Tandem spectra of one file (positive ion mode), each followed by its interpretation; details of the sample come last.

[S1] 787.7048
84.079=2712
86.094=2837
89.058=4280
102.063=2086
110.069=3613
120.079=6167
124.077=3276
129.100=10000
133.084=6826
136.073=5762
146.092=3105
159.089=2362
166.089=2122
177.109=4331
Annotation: Low-mass fragments fit 89.058 C4H9O2+, 84.079 C5H10N+. No confident formula. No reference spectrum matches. RT = 285 s

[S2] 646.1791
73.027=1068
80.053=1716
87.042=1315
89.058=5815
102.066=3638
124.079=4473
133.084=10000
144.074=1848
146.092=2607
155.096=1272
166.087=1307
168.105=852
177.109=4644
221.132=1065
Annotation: Low-mass fragments fit 89.058 C4H9O2+, 87.042 C4H7O2+, 73.027 C3H5O2+. No confident formula. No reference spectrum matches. RT = 286 s

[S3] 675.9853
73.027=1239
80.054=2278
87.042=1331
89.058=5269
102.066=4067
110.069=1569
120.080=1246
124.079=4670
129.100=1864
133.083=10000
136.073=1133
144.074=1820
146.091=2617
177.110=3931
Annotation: Low-mass fragments fit 89.058 C4H9O2+, 87.042 C4H7O2+, 73.027 C3H5O2+. No confident formula. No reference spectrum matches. RT = 288 s

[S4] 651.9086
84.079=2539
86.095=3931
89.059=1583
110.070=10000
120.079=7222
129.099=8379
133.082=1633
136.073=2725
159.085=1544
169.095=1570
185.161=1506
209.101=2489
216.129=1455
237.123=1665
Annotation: Low-mass fragments fit 89.059 C4H9O2+, 86.095 C5H12N+, 84.079 C5H10N+. No confident formula. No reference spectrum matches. RT = 289 s

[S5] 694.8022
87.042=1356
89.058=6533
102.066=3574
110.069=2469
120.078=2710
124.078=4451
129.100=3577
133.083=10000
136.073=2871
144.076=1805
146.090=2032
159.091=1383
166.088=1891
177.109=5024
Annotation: Low-mass fragments fit 146.090 C5H12N3O2+, 89.058 C4H9O2+, 87.042 C4H7O2+. No confident formula. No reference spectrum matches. RT = 289 s

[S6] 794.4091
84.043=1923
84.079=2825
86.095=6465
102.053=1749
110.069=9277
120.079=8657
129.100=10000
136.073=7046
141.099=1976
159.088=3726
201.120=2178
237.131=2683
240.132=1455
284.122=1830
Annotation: Low-mass fragments fit 102.053 C4H8NO2+, 86.095 C5H12N+, 84.079 C5H10N+. No confident formula. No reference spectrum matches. RT = 290 s

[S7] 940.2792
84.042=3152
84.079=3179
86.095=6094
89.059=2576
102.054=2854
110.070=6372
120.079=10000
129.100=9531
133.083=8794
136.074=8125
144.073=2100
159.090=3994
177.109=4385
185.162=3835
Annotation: Low-mass fragments fit 102.054 C4H8NO2+, 89.059 C4H9O2+, 86.095 C5H12N+, 84.079 C5H10N+. No confident formula. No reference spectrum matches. RT = 291 s

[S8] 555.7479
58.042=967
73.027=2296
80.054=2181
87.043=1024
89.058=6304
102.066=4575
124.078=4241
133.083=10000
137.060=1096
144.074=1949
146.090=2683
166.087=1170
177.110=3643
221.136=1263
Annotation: Low-mass fragments fit 146.090 C5H12N3O2+, 89.058 C4H9O2+, 87.043 C4H7O2+, 73.027 C3H5O2+. No confident formula. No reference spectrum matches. RT = 292 s

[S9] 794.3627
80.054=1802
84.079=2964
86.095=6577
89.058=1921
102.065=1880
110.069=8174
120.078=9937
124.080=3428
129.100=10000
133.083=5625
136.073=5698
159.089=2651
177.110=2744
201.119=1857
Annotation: Low-mass fragments fit 89.058 C4H9O2+, 86.095 C5H12N+. No confident formula. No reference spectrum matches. RT = 294 s

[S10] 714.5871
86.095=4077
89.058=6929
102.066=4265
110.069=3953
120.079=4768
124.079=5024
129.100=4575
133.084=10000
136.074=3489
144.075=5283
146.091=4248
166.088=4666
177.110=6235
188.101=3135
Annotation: Low-mass fragments fit 144.075 C5H10N3O2+, 89.058 C4H9O2+, 86.095 C5H12N+. No confident formula. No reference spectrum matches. RT = 295 s

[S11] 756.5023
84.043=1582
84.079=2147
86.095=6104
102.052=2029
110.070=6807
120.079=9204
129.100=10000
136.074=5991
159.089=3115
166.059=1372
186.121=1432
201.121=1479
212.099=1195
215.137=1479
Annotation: Low-mass fragments fit 86.095 C5H12N+, 84.079 C5H10N+. No confident formula. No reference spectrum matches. RT = 296 s

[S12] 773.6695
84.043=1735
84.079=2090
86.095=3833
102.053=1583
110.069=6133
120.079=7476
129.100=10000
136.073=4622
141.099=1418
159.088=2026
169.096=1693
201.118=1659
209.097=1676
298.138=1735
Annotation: Low-mass fragments fit 102.053 C4H8NO2+, 86.095 C5H12N+, 84.079 C5H10N+. No confident formula. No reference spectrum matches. RT = 296 s

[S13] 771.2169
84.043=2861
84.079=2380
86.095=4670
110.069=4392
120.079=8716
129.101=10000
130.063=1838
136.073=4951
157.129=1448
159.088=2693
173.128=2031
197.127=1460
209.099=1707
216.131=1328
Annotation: Low-mass fragments fit 86.095 C5H12N+, 84.079 C5H10N+. No confident formula. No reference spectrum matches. RT = 296 s

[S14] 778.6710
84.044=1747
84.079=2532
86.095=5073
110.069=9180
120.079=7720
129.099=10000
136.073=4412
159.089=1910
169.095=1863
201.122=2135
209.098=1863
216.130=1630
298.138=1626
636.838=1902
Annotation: Low-mass fragments fit 86.095 C5H12N+, 84.079 C5H10N+. No confident formula. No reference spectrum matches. RT = 297 s

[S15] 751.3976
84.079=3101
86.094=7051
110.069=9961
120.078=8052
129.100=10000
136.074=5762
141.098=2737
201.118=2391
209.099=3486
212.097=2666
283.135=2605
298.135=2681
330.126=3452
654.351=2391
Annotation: Low-mass fragments fit 86.094 C5H12N+, 84.079 C5H10N+. No confident formula. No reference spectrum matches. RT = 298 s

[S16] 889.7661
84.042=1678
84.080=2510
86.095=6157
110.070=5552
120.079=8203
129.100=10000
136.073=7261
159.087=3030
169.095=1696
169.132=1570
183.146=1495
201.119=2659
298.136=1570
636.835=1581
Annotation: Low-mass fragments fit 86.095 C5H12N+, 84.080 C5H10N+. No confident formula. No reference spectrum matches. RT = 299 s

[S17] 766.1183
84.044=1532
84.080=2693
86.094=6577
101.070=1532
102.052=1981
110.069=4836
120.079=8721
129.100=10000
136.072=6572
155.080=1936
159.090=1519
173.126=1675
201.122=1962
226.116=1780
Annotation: Low-mass fragments fit 101.070 C4H9N2O+, 86.094 C5H12N+, 84.080 C5H10N+. No confident formula. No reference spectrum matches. RT = 299 s

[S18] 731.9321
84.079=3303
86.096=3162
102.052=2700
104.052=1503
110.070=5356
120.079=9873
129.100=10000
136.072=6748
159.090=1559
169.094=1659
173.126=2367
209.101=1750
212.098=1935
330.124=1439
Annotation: Low-mass fragments fit 86.096 C5H12N+, 84.079 C5H10N+. No confident formula. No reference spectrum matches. RT = 301 s

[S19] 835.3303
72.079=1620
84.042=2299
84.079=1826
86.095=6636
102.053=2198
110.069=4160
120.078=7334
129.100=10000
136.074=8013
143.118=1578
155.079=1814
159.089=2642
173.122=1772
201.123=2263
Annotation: Low-mass fragments fit 102.053 C4H8NO2+, 86.095 C5H12N+, 84.079 C5H10N+, 72.079 C4H10N+. No confident formula. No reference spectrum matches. RT = 302 s

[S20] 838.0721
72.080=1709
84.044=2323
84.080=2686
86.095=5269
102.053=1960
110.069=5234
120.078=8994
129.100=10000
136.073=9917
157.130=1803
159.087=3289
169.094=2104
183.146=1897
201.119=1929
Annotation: Low-mass fragments fit 102.053 C4H8NO2+, 86.095 C5H12N+, 84.080 C5H10N+, 72.080 C4H10N+. No confident formula. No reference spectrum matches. RT = 303 s

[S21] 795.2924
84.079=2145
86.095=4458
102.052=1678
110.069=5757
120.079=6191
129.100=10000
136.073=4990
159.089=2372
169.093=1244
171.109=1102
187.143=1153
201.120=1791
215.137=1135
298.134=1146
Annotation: Low-mass fragments fit 86.095 C5H12N+, 84.079 C5H10N+. No confident formula. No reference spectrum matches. RT = 304 s

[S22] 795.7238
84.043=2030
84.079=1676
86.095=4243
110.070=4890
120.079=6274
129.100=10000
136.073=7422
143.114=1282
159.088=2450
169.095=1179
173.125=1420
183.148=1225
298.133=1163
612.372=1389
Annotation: Low-mass fragments fit 86.095 C5H12N+, 84.079 C5H10N+. No confident formula. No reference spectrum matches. RT = 305 s

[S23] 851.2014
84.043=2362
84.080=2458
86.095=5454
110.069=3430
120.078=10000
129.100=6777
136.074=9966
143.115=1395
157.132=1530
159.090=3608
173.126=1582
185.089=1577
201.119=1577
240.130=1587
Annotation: Low-mass fragments fit 86.095 C5H12N+, 84.080 C5H10N+. No confident formula. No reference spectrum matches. RT = 314 s

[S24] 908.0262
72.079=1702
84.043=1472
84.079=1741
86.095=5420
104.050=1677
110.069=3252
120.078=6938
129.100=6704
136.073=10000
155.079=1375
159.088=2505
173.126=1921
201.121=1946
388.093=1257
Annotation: Low-mass fragments fit 86.095 C5H12N+, 84.079 C5H10N+, 72.079 C4H10N+. No confident formula. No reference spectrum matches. RT = 314 s

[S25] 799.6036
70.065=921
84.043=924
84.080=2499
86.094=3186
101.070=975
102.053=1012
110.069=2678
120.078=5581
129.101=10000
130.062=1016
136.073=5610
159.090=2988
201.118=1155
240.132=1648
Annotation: Low-mass fragments fit 102.053 C4H8NO2+, 101.070 C4H9N2O+, 86.094 C5H12N+, 84.080 C5H10N+, 70.065 C4H8N+. No confident formula. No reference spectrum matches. RT = 322 s

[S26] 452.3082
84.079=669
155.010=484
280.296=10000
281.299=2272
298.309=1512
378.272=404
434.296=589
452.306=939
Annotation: Ion C22H47NO6P+, likely [M+H]+ of C22H46NO6P; structure open. Likely class: Glycerophospholipids. A better scan would help confirm this. Estimated probability 0.88. RT = 388 s.
Annotated peaks: 84.079 C5H10N+ | 155.010 C3H8O5P+ | 280.296 C19H38N+ | 298.309 C19H40NO+ | 378.272 C19H41NO4P+ loss of C3H6O2

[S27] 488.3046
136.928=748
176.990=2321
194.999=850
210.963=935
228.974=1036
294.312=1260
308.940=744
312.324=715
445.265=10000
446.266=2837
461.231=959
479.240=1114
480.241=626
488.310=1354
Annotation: Tentatively the lipid LPE O-18:1 (C23H48NO6P, [M+Na]+). A better scan would help confirm this. Estimated probability 0.55. RT = 405 s.
Annotated peaks: 294.312 C20H40N+ | 312.324 C20H42NO+ | 445.265 C21H43NaO6P+ loss of C2H5N | 488.310 C23H48NNaO6P+ precursor

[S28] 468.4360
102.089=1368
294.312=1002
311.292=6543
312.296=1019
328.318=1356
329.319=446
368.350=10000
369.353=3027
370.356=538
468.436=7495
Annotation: [M+H]+ of C29H57NO3; a weak lead is CCCCCCCCCCCCCCCCCC(=O)OCCN1C(C)(C)CC(O)CC1(C)C or something close to it. Likely class: Fatty Acyls. Estimated probability 0.63. RT = 434 s.
Ranked candidates for C29H57NO3 [M+H]+: CCCCCCCCCCCCCCCCCC(=O)OCCN1C(C)(C)CC(O)CC1(C)C: 0.63 | none of these: 0.37
Annotated peaks: 102.089 C5H12NO+ | 294.312 C20H40N+ | 311.292 C20H39O2+ | 328.318 C20H42NO2+ | 368.350 C23H46NO2+ | 468.436 C29H58NO3+ precursor

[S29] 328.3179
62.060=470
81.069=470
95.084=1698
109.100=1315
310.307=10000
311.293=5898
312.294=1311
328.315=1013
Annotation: [M+H]+ of C20H41NO2; a weak lead is NAE 18:0, CCCCCCCCCCCCCCCCCC(=O)NCCO or something close to it. Likely class: Organonitrogen compounds. Estimated probability 0.68. RT = 447 s.
Ranked candidates for C20H41NO2 [M+H]+: NAE 18:0, CCCCCCCCCCCCCCCCCC(=O)NCCO: 0.68 | none of these: 0.32
Annotated peaks: 62.060 C2H8NO+ | 81.069 C6H9+ | 95.084 C7H11+ | 109.100 C8H13+ | 310.307 C20H40NO+ loss of H2O | 311.293 C20H39O2+ loss of NH3

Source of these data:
Species: Homo sapiens
Acquired on: impact
Sample metadata: clinical group: inflammatory bowel disease; material: intestinal biopsy
Accession: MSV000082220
